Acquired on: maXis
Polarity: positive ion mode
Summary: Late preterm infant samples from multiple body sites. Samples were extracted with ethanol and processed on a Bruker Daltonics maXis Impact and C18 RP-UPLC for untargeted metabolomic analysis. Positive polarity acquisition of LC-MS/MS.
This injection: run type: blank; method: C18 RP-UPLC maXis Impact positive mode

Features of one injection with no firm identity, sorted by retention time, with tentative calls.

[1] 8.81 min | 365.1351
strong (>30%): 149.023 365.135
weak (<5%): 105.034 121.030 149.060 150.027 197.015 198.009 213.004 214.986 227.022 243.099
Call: Ion formula probably C20H22NaO5+. Estimated probability 0.68.
Possible structures for C20H22O5 [M+Na]+ (probability): Di(propylene glycol) dibenzoate, CC(COCC(C)OC(=O)c1ccccc1)OC(=O)c1ccccc1, p=0.09; 3-(3-benzoyloxypropoxy)propyl benzoate, O=C(OCCCOCCCOC(=O)c1ccccc1)c1ccccc1, p=0.08; [2-(benzoyloxymethyl)-2-(hydroxymethyl)butyl] benzoate, CCC(CO)(COC(=O)c1ccccc1)COC(=O)c1ccccc1, p=0.07; 2-(2-benzoyloxypropoxy)propyl benzoate, CC(COC(=O)c1ccccc1)OCC(C)OC(=O)c1ccccc1, p=0.05; something else, p=0.71
Peaks: 105.034 C7H5O+; 121.030 C7H5O2+; 149.023 C8H5O3+; 149.060 C9H9O2+; 243.099 C13H16NaO3+; 365.135 C20H22NaO5+ (precursor)

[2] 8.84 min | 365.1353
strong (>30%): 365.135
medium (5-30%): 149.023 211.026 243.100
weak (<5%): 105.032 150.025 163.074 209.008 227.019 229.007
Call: Ion formula probably C20H22NaO5+. Estimated probability 0.68.
Possible structures for C20H22O5 [M+Na]+ (probability): Di(propylene glycol) dibenzoate, CC(COCC(C)OC(=O)c1ccccc1)OC(=O)c1ccccc1, p=0.09; 3-(3-benzoyloxypropoxy)propyl benzoate, O=C(OCCCOCCCOC(=O)c1ccccc1)c1ccccc1, p=0.08; [2-(benzoyloxymethyl)-2-(hydroxymethyl)butyl] benzoate, CCC(CO)(COC(=O)c1ccccc1)COC(=O)c1ccccc1, p=0.07; 2-(2-benzoyloxypropoxy)propyl benzoate, CC(COC(=O)c1ccccc1)OCC(C)OC(=O)c1ccccc1, p=0.05; something else, p=0.71
Peaks: 105.032 C5H6NaO+; 365.135 C20H22NaO5+ (precursor)

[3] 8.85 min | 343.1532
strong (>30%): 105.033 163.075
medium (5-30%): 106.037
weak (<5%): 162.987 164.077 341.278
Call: Tentatively Di(propylene glycol) dibenzoate, CC(COCC(C)OC(=O)c1ccccc1)OC(=O)c1ccccc1 (C20H22O5, [M+H]+). Likely class: Benzene and substituted derivatives. Estimated probability 0.60.
Possible structures for C20H22O5 [M+H]+ (probability): Di(propylene glycol) dibenzoate, CC(COCC(C)OC(=O)c1ccccc1)OC(=O)c1ccccc1, p=0.60; 2-(2-benzoyloxypropoxy)propyl benzoate, CC(COC(=O)c1ccccc1)OCC(C)OC(=O)c1ccccc1, p=0.11; 3-(3-benzoyloxypropoxy)propyl benzoate, O=C(OCCCOCCCOC(=O)c1ccccc1)c1ccccc1, p=0.10; 2-(1-benzoyloxypropan-2-yloxy)propyl benzoate, CC(COC(=O)c1ccccc1)OC(C)COC(=O)c1ccccc1, p=0.09; something else, p=0.10
Peaks: 105.033 C7H5O+; 163.075 C10H11O2+

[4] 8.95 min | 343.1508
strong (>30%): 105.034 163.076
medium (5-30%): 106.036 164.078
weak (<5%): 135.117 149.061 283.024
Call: Tentatively Di(propylene glycol) dibenzoate, CC(COCC(C)OC(=O)c1ccccc1)OC(=O)c1ccccc1 (C20H22O5, [M+H]+). Estimated probability 0.61.
Possible structures for C20H22O5 [M+H]+ (probability): Di(propylene glycol) dibenzoate, CC(COCC(C)OC(=O)c1ccccc1)OC(=O)c1ccccc1, p=0.61; 2-(2-benzoyloxypropoxy)propyl benzoate, CC(COC(=O)c1ccccc1)OCC(C)OC(=O)c1ccccc1, p=0.11; 3-(3-benzoyloxypropoxy)propyl benzoate, O=C(OCCCOCCCOC(=O)c1ccccc1)c1ccccc1, p=0.10; 2-(1-benzoyloxypropan-2-yloxy)propyl benzoate, CC(COC(=O)c1ccccc1)OC(C)COC(=O)c1ccccc1, p=0.09; something else, p=0.09
Peaks: 105.034 C7H5O+; 135.117 C10H15+; 149.061 C9H9O2+; 163.076 C10H11O2+

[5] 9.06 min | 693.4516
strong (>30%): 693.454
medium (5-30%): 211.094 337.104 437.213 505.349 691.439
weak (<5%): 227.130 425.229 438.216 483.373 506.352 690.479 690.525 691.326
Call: The ion is C37H66NaO10+. Estimated probability 0.98.
Peaks: 211.094 C9H16NaO4+; 227.130 C12H19O4+; 437.213 C21H34NaO8+; 483.373 C28H51O6+; 693.454 C37H66NaO10+ (precursor)

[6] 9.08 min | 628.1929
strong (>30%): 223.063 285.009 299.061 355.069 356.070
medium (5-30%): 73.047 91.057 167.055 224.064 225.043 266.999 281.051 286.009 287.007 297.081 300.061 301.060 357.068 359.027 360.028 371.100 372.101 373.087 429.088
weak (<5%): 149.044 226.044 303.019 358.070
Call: Likely siloxane background ion. Estimated probability 0.95.

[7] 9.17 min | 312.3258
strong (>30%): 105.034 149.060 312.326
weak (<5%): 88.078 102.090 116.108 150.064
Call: The ion is C20H42NO+.

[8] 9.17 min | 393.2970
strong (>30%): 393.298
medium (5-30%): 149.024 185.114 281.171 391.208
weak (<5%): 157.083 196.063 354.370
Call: C22H42NaO4+; most likely C22H42O4 as [M+Na]+. No structure assigned. Likely class: Fatty Acyls. A better scan would help confirm this. Estimated probability 0.92.
Possible structures for C22H42O4 [M+Na]+ (probability): Di(2-ethylhexyl) adipate, CCCCC(CC)COC(=O)CCCCC(=O)OCC(CC)CCCC, p=0.30; Dioctyl adipate, CCCCCCCCOC(=O)CCCCC(=O)OCCCCCCCC, p=0.19; something else, p=0.51
Peaks: 157.083 C6H14NaO3+; 185.114 C8H18NaO3+; 281.171 C14H26NaO4+; 393.298 C22H42NaO4+ (precursor)

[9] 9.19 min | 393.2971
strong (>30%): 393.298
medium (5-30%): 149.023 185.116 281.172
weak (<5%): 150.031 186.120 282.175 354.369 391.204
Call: C22H42NaO4+; most likely C22H42O4 as [M+Na]+. No structure assigned.

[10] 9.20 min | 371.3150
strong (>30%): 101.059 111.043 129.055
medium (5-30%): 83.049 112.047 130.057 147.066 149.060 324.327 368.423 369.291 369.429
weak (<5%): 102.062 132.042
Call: Likely Di(2-ethylhexyl) adipate, CCCCC(CC)COC(=O)CCCCC(=O)OCC(CC)CCCC (C22H42O4, [M+H]+). Estimated probability 0.83.
Possible structures for C22H42O4 [M+H]+ (probability): Di(2-ethylhexyl) adipate, CCCCC(CC)COC(=O)CCCCC(=O)OCC(CC)CCCC, p=0.83; something else, p=0.17
Peaks: 83.049 C5H7O+; 101.059 C5H9O2+; 111.043 C6H7O2+; 129.055 C6H9O3+; 147.066 C6H11O4+

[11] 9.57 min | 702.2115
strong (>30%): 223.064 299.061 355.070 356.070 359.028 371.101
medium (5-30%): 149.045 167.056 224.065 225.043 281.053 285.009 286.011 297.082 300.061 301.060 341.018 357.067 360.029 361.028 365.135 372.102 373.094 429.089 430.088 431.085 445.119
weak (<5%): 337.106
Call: Likely siloxane background ion. Estimated probability 0.95.

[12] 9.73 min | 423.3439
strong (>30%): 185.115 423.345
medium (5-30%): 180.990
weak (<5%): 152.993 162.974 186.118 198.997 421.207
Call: Ion formula probably C24H48NaO4+. Likely class: Fatty Acyls. Estimated probability 0.81.
Possible structures for C24H48O4 [M+Na]+ (probability): 2-(2-butoxyethoxy)ethyl hexadecanoate, CCCCCCCCCCCCCCCC(=O)OCCOCCOCCCC, p=0.12; something else, p=0.88
Peaks: 185.115 C8H18NaO3+; 423.345 C24H48NaO4+ (precursor)

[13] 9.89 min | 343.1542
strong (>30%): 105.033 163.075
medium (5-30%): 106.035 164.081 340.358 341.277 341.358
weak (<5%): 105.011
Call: Tentatively Di(propylene glycol) dibenzoate, CC(COCC(C)OC(=O)c1ccccc1)OC(=O)c1ccccc1 (C20H22O5, [M+H]+). Likely class: Benzene and substituted derivatives. Estimated probability 0.59.
Possible structures for C20H22O5 [M+H]+ (probability): Di(propylene glycol) dibenzoate, CC(COCC(C)OC(=O)c1ccccc1)OC(=O)c1ccccc1, p=0.59; 2-(2-benzoyloxypropoxy)propyl benzoate, CC(COC(=O)c1ccccc1)OCC(C)OC(=O)c1ccccc1, p=0.11; 3-(3-benzoyloxypropoxy)propyl benzoate, O=C(OCCCOCCCOC(=O)c1ccccc1)c1ccccc1, p=0.10; 2-(1-benzoyloxypropan-2-yloxy)propyl benzoate, CC(COC(=O)c1ccccc1)OC(C)COC(=O)c1ccccc1, p=0.09; something else, p=0.11
Peaks: 105.033 C7H5O+; 163.075 C10H11O2+

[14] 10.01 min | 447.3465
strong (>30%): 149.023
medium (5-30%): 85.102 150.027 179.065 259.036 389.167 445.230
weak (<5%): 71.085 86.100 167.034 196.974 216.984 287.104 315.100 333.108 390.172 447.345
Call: C28H47O4+; most likely C28H46O4 as [M+H]+. No structure assigned. Estimated probability 0.86.
Peaks: 85.102 C6H13+; 149.023 C8H5O3+; 447.345 C28H47O4+ (precursor)

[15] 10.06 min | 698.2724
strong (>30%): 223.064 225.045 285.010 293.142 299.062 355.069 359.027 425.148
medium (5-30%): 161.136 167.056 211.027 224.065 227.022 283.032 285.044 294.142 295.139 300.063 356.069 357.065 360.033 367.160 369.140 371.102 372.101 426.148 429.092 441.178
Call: Likely siloxane background ion. Estimated probability 0.95.
